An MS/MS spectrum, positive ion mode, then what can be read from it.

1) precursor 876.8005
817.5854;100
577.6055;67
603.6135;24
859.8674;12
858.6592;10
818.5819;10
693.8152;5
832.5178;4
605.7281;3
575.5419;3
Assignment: Tentative composition C55H106NO6+. This scan alone may not settle the call. Observed at 83.8 min.

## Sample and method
Sample origin: Homo sapiens
Mass spectrometer: LTQ Orbitrap Velos
Method: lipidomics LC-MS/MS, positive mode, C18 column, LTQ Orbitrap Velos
Strain: Calu-3
Material: cultured lung cells, lipid extract
Treatment: mock infection
Time: 48 h
Extract: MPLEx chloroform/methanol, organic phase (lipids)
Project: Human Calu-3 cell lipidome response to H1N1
